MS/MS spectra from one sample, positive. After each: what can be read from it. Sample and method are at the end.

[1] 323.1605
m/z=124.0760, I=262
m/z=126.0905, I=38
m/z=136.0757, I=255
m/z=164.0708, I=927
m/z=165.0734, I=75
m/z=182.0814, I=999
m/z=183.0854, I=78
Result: Best ion formula, uncertain: C16H23N2O5+. Estimated probability 0.51. Retention time: 2.8 min.
Assigned peaks: 124.0760 C7H10NO+; 136.0757 C8H10NO+; 164.0708 C9H10NO2+; 182.0814 C9H12NO3+

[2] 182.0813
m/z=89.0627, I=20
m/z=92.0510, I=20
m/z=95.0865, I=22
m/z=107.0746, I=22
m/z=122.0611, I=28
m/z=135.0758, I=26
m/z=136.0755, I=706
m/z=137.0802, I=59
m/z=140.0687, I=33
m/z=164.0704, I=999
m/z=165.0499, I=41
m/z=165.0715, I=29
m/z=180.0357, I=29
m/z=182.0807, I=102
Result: Likely formula C9H11NO3 ([M+H]+, ion C9H12NO3+). Estimated probability 0.85. Retention time: 2.8 min.
Structure candidates for C9H11NO3 [M+H]+, most likely first: Tyrosine, NC(Cc1ccc(O)cc1)C(=O)O, p=13%; something else, p=87%
Assigned peaks: 136.0755 C8H10NO+ (CH2O2 lost); 164.0704 C9H10NO2+ (H2O lost); 182.0807 precursor

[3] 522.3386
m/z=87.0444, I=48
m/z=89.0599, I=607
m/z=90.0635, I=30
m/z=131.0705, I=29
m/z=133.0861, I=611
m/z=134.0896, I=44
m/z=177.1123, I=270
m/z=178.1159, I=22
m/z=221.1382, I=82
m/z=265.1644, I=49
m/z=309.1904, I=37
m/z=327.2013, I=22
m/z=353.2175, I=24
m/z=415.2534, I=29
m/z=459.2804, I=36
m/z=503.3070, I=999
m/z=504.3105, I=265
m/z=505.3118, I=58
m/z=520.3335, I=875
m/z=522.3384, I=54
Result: Low-mass fragments fit 133.0861 C6H13O3+, 89.0599 C4H9O2+. Possible markers: 133.0861 (polyethylene glycol unit), 89.0599 (polyethylene glycol unit). Retention time: 2.8 min.

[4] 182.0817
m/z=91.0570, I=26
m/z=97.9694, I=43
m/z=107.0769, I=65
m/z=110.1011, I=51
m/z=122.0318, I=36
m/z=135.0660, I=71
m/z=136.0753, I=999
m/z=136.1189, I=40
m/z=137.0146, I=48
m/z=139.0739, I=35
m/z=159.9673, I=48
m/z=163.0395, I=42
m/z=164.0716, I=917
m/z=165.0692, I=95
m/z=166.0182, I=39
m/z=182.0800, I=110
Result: Likely formula C9H11NO3 ([M+H]+, ion C9H12NO3+). This scan alone may not settle the call. Estimated probability 0.82. Retention time: 2.8 min.
Structure candidates for C9H11NO3 [M+H]+, most likely first: Tyrosine, NC(Cc1ccc(O)cc1)C(=O)O, p=12%; something else, p=88%
Assigned peaks: 136.0753 C8H10NO+ (CH2O2 lost); 164.0716 C9H10NO2+ (H2O lost); 182.0800 precursor

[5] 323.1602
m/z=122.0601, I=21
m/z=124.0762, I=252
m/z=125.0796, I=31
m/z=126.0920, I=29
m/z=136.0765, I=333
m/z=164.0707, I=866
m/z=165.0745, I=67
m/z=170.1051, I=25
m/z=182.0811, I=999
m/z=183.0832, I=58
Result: Best ion formula, uncertain: C16H23N2O5+. Estimated probability 0.51. Retention time: 2.8 min.
Assigned peaks: 124.0762 C7H10NO+; 136.0765 C8H10NO+; 164.0707 C9H10NO2+; 182.0811 C9H12NO3+

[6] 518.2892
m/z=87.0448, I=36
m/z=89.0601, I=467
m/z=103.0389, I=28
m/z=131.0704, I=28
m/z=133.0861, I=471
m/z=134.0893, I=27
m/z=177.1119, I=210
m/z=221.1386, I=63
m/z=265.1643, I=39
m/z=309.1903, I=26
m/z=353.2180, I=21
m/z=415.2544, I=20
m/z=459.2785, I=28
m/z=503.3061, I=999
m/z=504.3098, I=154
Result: Low-mass fragments fit 133.0861 C6H13O3+, 89.0601 C4H9O2+. Possible markers: 133.0861 (polyethylene glycol unit), 89.0601 (polyethylene glycol unit). Retention time: 2.8 min.

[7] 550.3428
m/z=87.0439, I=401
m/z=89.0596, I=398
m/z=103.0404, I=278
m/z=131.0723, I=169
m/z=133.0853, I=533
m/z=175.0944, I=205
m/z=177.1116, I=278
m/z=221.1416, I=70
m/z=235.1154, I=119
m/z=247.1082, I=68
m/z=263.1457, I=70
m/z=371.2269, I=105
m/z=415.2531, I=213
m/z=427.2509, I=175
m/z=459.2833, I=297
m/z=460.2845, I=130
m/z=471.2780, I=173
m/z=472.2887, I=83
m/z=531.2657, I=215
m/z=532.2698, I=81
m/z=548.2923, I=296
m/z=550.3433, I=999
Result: Best ion formula, uncertain: C23H52NO13+. This scan alone may not settle the call. Estimated probability 0.73. Retention time: 2.8 min.
Assigned peaks: 87.0439 C4H7O2+; 89.0596 C4H9O2+; 133.0853 C6H13O3+; 177.1116 C8H17O4+; 221.1416 C13H19NO2+•; 371.2269 C16H35O9+; 415.2531 C18H39O10+; 459.2833 C23H41NO8+•; 550.3433 precursor

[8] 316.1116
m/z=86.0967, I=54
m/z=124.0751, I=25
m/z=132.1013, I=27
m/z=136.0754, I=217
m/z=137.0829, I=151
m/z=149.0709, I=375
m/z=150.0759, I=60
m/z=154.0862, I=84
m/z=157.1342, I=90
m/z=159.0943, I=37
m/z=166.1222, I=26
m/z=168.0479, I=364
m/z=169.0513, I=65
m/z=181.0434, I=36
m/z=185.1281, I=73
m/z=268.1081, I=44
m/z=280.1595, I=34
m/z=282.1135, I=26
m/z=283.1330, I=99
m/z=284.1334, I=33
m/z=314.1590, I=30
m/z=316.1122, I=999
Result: [M+H]+ of C16H17N3O2S, probably Omeprazole 4-desmethylthioether, COc1ccc2nc(SCc3[nH]cc(C)c(=O)c3C)[nH]c2c1. Class: Benzimidazoles. Estimated probability 0.89. Retention time: 2.8 min.
Structure candidates for C16H17N3O2S [M+H]+, most likely first: Omeprazole 4-desmethylthioether, COc1ccc2nc(SCc3[nH]cc(C)c(=O)c3C)[nH]c2c1, p=89%; something else, p=11%
Assigned peaks: 86.0967 C5H12N+; 124.0751 C7H10NO+; 136.0754 C8H10NO+; 137.0829 C8H11NO+•; 149.0709 C8H9N2O+; 154.0862 C8H12NO2+; 168.0479 C8H10NOS+; 181.0434 C8H9N2OS+; 268.1081 C15H14N3O2+ (CH4S lost); 316.1122 precursor

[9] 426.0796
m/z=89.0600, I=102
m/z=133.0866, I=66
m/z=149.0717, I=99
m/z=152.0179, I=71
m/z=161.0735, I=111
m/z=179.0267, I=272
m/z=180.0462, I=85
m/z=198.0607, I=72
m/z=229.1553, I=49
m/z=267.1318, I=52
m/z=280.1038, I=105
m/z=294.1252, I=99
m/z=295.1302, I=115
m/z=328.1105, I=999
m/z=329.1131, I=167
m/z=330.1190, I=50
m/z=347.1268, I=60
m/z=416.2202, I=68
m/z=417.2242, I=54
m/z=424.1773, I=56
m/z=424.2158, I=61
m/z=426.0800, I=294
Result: The ion is C17H20N3O6S2+. This scan alone may not settle the call. Retention time: 2.8 min.

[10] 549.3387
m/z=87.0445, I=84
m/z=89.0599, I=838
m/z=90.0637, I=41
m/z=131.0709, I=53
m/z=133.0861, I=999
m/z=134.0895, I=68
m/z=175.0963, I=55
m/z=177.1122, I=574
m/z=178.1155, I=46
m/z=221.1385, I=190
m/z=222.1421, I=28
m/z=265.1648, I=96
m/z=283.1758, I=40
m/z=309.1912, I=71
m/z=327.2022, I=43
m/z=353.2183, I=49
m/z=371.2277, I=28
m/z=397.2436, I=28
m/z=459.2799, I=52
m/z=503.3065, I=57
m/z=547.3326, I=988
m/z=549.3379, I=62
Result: Low-mass fragments fit 133.0861 C6H13O3+, 131.0709 C6H11O3+, 89.0599 C4H9O2+, 87.0445 C4H7O2+. Possible markers: 133.0861 (polyethylene glycol unit), 89.0599 (polyethylene glycol unit). Retention time: 2.9 min.

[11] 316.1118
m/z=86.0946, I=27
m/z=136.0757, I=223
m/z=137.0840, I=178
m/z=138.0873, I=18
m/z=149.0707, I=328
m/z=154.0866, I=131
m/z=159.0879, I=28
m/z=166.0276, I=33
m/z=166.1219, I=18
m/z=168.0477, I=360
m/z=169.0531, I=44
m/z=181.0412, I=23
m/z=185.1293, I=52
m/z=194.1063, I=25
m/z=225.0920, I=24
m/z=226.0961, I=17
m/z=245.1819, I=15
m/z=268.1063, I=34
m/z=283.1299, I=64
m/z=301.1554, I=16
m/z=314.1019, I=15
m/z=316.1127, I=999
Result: [M+H]+ of C16H17N3O2S, probably Omeprazole 4-desmethylthioether, COc1ccc2nc(SCc3[nH]cc(C)c(=O)c3C)[nH]c2c1. Estimated probability 0.90. Retention time: 2.9 min.
Structure candidates for C16H17N3O2S [M+H]+, most likely first: Omeprazole 4-desmethylthioether, COc1ccc2nc(SCc3[nH]cc(C)c(=O)c3C)[nH]c2c1, p=90%; something else, p=10%
Assigned peaks: 136.0757 C8H10NO+; 137.0840 C8H11NO+•; 149.0707 C8H9N2O+; 154.0866 C8H12NO2+; 168.0477 C8H10NOS+; 225.0920 C15H13O2+ (CH5N3S lost); 316.1127 precursor

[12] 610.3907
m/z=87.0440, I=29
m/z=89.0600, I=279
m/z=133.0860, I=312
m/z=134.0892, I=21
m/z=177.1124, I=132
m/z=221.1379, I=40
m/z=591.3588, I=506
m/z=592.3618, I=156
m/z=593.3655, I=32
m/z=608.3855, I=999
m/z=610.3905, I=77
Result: Low-mass fragments fit 133.0860 C6H13O3+, 89.0600 C4H9O2+. Possible markers: 133.0860 (polyethylene glycol unit), 89.0600 (polyethylene glycol unit). Retention time: 2.9 min.

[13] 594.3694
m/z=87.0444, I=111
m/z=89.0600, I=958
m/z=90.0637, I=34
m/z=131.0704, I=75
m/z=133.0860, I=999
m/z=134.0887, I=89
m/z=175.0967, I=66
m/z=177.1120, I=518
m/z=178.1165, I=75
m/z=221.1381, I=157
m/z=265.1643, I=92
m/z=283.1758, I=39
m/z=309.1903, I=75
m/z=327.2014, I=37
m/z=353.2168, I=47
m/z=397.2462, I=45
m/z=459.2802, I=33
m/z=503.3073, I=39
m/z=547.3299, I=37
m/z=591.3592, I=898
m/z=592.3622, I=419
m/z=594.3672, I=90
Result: Likely formula C25H52O14 ([M+NH4]+, ion C25H56NO14+). Class: Organooxygen compounds. Estimated probability 0.89. Retention time: 2.9 min.
Structure candidates for C25H52O14 [M+NH4]+, most likely first: OCCOCCOCCOCCOCCOCCOCCOCCOCCOCCOCCOCCOCO (in silico), p=8%; OCCOCCOCCOCCOCCOCCOCCOCCOCCOCCOCCOCC(O)CO (in silico), p=5%; something else, p=87%
Assigned peaks: 87.0444 C4H7O2+; 89.0600 C4H9O2+; 131.0704 C6H11O3+; 133.0860 C6H13O3+; 175.0967 C8H15O4+; 177.1120 C8H17O4+; 221.1381 C10H21O5+; 265.1643 C12H25O6+; 309.1903 C14H29O7+

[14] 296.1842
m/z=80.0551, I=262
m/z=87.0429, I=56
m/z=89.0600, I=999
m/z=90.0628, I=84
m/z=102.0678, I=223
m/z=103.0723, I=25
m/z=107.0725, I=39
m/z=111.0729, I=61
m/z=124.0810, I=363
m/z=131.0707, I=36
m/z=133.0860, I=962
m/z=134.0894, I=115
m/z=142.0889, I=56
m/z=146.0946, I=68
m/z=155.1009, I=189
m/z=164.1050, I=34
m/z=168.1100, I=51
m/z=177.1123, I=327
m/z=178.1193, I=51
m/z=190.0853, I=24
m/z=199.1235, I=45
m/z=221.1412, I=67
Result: Low-mass fragments fit 133.0860 C6H13O3+, 89.0600 C4H9O2+. Possible markers: 133.0860 (polyethylene glycol unit), 89.0600 (polyethylene glycol unit). Retention time: 2.9 min.

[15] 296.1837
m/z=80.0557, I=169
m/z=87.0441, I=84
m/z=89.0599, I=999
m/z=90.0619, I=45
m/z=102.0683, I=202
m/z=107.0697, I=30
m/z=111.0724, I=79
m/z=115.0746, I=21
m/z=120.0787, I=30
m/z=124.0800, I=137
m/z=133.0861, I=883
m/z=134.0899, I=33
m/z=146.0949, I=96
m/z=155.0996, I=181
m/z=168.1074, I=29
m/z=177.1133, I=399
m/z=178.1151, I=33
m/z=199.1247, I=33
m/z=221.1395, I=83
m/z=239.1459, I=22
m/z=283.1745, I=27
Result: Low-mass fragments fit 133.0861 C6H13O3+, 89.0599 C4H9O2+, 87.0441 C4H7O2+. Possible markers: 133.0861 (polyethylene glycol unit), 89.0599 (polyethylene glycol unit). Retention time: 2.9 min.

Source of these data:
Species: Homo sapiens
Instrument: maXis impact HD
This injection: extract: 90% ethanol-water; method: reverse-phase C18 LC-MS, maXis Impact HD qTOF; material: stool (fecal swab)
Data set: American Gut Phase 1 - Metabolomics
